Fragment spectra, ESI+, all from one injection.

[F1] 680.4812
80.947:9; 312.313:9; 434.837:10; 439.203:12 = C26H32O4P+; 495.267:52 = C30H40O4P+ (C12H27N lost); 496.266:23; 497.269:10; 551.323:100 = C34H48O4P+ (C8H19N lost); 552.332:13; 553.340:12 = C34H50O4P+ (C8H17N lost); 607.390:83 = C38H56O4P+ (C4H11N lost); 608.394:26; 609.397:9; 663.450:59 = C42H64O4P+ (NH3 lost); 663.583:8; 664.461:26; 665.461:11; 677.400:11
Best ion formula, uncertain: C42H67NO4P+. Confidence 0.57. Eluted at 569 s.
Candidates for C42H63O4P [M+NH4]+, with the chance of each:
0.30 Tris(2,4-di-tert-butylphenyl)phosphate, CC(C)(C)c1ccc(OP(=O)(Oc2ccc(C(C)(C)C)cc2C(C)(C)C)Oc2ccc(C(C)(C)C)cc2C(C)(C)C)c(C(C)(C)C)c1
0.70 other

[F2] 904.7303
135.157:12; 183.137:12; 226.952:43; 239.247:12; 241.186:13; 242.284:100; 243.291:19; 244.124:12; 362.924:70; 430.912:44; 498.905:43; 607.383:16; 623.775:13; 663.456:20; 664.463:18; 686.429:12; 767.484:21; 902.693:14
Best ion formula, uncertain: C58H98NO6+. This scan alone may not settle the call. Much of the strong signal is not assigned to this ion. Eluted at 791 s.

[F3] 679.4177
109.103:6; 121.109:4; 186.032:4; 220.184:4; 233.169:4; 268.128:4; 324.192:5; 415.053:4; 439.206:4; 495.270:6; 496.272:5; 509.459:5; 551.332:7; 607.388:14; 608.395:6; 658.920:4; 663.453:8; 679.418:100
Best ion formula, uncertain: C39H60NaO8+. This ion alone may not settle the call. Eluted at 513 s.

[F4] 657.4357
163.113:9; 184.919:8; 259.171:15 = C17H23O2+; 267.122:100 = C14H19O5+; 268.128:12; 269.124:8; 323.184:47 = C18H27O5+; 324.190:15; 415.177:49 = C23H27O7+; 416.169:10; 420.392:8; 433.184:15 = C23H29O8+; 434.192:12; 471.237:12 = C27H35O7+ (C12H26O lost); 472.233:10; 489.257:10; 527.303:14; 528.294:7
[M+H]+ of C39H60O8; best candidate, uncertain: CC(C)(C)c1cc(CCC(=O)OCC(CO)(CO)COC(=O)CCc2cc(C(C)(C)C)c(O)c(C(C)(C)C)c2)cc(C(C)(C)C)c1O. Confidence 0.60. Eluted at 513 s.
Candidates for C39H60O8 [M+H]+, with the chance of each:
0.60 CC(C)(C)c1cc(CCC(=O)OCC(CO)(CO)COC(=O)CCc2cc(C(C)(C)C)c(O)c(C(C)(C)C)c2)cc(C(C)(C)C)c1O
0.07 CC(C)(C)c1cc(CCC(=O)OCC(C)(COC(=O)CCc2cc(C(C)(C)C)c(O)c(C(C)(C)C)c2)C(O)O)cc(C(C)(C)C)c1O
0.33 other

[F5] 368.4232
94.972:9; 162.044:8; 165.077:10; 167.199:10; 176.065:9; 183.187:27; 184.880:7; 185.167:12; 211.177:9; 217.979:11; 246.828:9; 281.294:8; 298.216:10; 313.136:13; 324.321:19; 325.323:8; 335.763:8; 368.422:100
Best ion formula, uncertain: C25H54N+. This scan alone may not settle the call. Much of the strong signal is not assigned to this ion. Eluted at 656 s.

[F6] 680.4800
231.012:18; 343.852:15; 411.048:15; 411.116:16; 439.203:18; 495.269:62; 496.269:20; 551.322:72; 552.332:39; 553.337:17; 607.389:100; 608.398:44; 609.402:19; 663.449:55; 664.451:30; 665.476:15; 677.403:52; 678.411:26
Best ion formula, uncertain: C42H67NO4P+. Eluted at 776 s.

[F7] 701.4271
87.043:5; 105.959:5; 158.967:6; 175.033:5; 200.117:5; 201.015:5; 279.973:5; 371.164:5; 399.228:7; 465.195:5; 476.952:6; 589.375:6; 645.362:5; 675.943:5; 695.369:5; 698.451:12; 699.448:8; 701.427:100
Best ion formula, uncertain: C40H61O10+. This scan alone may not settle the call. Eluted at 654 s.

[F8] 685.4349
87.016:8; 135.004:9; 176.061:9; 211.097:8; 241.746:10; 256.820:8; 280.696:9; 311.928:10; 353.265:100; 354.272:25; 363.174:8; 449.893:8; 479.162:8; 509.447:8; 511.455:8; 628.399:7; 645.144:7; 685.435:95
Best ion formula, uncertain: C42H63NaO4P+. This ion alone may not settle the call. Eluted at 506 s.

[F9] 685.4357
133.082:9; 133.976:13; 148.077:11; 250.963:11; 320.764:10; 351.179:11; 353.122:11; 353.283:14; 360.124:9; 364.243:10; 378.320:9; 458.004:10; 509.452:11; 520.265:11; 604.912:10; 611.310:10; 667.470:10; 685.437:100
Composition C42H63NaO4P+; not identified further. This ion alone may not settle the call. Eluted at 501 s.

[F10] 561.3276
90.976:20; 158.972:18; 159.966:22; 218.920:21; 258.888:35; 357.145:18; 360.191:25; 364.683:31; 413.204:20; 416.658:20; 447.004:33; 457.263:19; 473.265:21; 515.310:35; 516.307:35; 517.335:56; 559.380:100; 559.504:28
Losses from the precursor: CO2 to 517.335, CH3NO to 516.307. No formula scored well. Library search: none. Eluted at 783 s.

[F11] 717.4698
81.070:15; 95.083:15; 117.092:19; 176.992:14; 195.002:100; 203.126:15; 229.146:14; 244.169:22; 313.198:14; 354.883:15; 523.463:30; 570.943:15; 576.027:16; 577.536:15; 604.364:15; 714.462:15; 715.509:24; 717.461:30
Fragments with one fitting formula: 117.092 C6H13O2+, 81.070 C6H9+. No formula scored well. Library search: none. Eluted at 604 s.

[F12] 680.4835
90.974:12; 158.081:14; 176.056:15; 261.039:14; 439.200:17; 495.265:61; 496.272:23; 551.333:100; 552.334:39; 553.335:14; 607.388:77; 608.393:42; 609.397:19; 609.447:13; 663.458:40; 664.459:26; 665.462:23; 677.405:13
Best ion formula, uncertain: C42H67NO4P+. Eluted at 537 s.

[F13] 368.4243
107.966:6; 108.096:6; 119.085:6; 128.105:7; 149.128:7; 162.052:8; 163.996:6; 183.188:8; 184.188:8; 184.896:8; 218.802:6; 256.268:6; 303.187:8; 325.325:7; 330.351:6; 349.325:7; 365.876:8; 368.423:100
Best ion formula, uncertain: C25H54N+. This scan alone may not settle the call. Eluted at 651 s.

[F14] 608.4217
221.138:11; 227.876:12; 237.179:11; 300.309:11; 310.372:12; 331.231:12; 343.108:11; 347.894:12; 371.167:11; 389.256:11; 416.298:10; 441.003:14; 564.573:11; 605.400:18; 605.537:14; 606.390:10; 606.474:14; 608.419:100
Best ion formula, uncertain: C38H55N3NaO2+. This ion alone may not settle the call. Eluted at 705 s.

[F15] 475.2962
108.912:7; 152.066:10; 183.102:7; 229.074:8; 251.046:100; 252.049:18; 269.050:13; 284.915:8; 307.111:56 = C16H20O4P+ (C12H24 lost); 308.110:11; 325.119:7; 326.910:9; 363.173:46 = C20H28O4P+ (C8H16 lost); 364.176:26; 365.177:8; 366.234:8; 419.233:10 = C24H36O4P+ (C4H8 lost); 420.099:8
Best ion formula, uncertain: C28H44O4P+. Confidence 0.81. Eluted at 506 s.
Candidates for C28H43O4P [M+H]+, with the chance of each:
0.31 CC(C)(C)CC(C)(C)c1ccc(OP(=O)(O)Oc2ccc(C(C)(C)CC(C)(C)C)cc2)cc1
0.20 bis(4-tert-butylphenyl) 2-ethylhexyl phosphate, CCCCC(CC)COP(=O)(Oc1ccc(C(C)(C)C)cc1)Oc1ccc(C(C)(C)C)cc1
0.06 bis(2,4-ditert-butylphenyl) hydrogen phosphate, CC(C)(C)c1ccc(OP(=O)(O)Oc2ccc(C(C)(C)C)cc2C(C)(C)C)c(C(C)(C)C)c1
0.05 bis(4-octylphenyl) hydrogen phosphate, CCCCCCCCc1ccc(OP(=O)(O)Oc2ccc(CCCCCCCC)cc2)cc1
0.38 other

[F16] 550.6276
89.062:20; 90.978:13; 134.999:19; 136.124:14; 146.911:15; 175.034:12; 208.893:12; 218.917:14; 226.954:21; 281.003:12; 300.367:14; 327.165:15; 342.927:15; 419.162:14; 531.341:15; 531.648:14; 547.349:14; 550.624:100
Best ion formula, uncertain: C38H80N+. Much of the strong signal is not assigned to this ion. Eluted at 694 s.

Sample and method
Sample origin: Staphylococcus aureus
MS platform: maXis
Preparation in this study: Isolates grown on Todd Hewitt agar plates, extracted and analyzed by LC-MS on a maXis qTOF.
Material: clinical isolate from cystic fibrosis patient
Medium: Todd Hewitt agar
Study: CF Strains Todd Hewitt Agar
Repository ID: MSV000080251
